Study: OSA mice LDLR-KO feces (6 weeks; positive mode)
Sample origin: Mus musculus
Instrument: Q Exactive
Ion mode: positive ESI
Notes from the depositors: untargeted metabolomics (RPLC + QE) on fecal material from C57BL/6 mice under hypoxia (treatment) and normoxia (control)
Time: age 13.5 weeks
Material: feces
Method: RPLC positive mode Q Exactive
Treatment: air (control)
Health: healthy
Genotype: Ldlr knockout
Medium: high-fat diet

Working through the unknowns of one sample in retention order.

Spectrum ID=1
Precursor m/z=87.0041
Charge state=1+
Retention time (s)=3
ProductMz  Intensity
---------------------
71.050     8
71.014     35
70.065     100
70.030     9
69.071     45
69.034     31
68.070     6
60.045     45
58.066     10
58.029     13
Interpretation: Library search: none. Formula: undetermined.

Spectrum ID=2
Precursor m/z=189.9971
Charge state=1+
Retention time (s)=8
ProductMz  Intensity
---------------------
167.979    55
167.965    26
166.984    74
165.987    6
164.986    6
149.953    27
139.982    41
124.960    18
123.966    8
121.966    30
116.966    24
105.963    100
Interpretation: Likely inorganic or metal-containing ion. (p = 0.80)

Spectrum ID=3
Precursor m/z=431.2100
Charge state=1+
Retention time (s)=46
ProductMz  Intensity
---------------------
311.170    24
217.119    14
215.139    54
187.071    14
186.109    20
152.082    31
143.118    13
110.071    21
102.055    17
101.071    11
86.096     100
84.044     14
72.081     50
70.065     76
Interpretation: Best ion formula, uncertain: C18H31N4O8+. A better scan would help confirm this. (p = 0.69).
Peak assignments: m/z 70.065 C4H8N+; m/z 72.081 C4H10N+; m/z 84.044 C4H6NO+; m/z 86.096 C5H12N+; m/z 101.071 C4H9N2O+; m/z 102.055 C4H8NO2+; m/z 110.071 C5H8N3+; m/z 143.118 C7H15N2O+; m/z 152.082 C7H10N3O+; m/z 187.071 C7H11N2O4+; m/z 215.139 C10H19N2O3+; m/z 217.119 C9H17N2O4+

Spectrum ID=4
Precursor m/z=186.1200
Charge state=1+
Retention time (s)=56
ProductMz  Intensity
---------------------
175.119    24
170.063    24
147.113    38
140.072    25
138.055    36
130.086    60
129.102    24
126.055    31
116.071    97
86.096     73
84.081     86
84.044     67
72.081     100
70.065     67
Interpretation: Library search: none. Formula: undetermined. Fragments with one fitting formula: 86.096 C5H12N+, 72.081 C4H10N+.

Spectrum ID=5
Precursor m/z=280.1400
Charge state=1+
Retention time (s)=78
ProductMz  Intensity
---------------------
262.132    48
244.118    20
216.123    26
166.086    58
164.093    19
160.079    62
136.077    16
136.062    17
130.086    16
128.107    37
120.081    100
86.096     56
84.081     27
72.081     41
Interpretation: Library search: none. Formula: undetermined. Neutral losses: 2 H2O to 244.118, CH2O2 + H2O to 216.123. Fragments with one fitting formula: 120.081 C8H10N+, 86.096 C5H12N+, 84.081 C5H10N+, 72.081 C4H10N+.

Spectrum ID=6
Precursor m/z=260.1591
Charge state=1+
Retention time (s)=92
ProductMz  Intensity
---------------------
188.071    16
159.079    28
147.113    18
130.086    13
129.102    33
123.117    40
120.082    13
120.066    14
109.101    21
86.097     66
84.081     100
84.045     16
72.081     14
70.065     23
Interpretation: Best ion formula, uncertain: C11H22N3O4+. (p = 0.53).
Peak assignments: m/z 70.065 C4H8N+; m/z 72.081 C4H10N+; m/z 84.045 C4H6NO+; m/z 84.081 C5H10N+; m/z 86.097 C5H12N+; m/z 109.101 C8H13+; m/z 120.066 C4H10NO3+; m/z 123.117 C9H15+; m/z 129.102 C6H13N2O+; m/z 130.086 C6H12NO2+; m/z 147.113 C6H15N2O2+

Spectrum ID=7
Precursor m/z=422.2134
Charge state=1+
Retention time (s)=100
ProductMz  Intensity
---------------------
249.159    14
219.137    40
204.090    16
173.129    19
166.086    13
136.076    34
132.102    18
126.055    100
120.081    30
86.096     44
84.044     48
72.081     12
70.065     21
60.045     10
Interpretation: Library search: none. Formula: undetermined. Fragments with one fitting formula: 120.081 C8H10N+, 86.096 C5H12N+, 84.044 C4H6NO+, 72.081 C4H10N+, 70.065 C4H8N+, 60.045 C2H6NO+.

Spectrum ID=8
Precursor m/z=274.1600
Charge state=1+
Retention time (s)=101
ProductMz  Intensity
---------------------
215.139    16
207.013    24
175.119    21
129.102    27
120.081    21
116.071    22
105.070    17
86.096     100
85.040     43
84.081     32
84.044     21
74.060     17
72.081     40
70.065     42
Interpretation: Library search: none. Formula: undetermined. Fragments with one fitting formula: 116.071 C5H10NO2+, 86.096 C5H12N+, 85.040 C3H5N2O+, 84.081 C5H10N+, 84.044 C4H6NO+, 74.060 C3H8NO+, 72.081 C4H10N+, 70.065 C4H8N+.
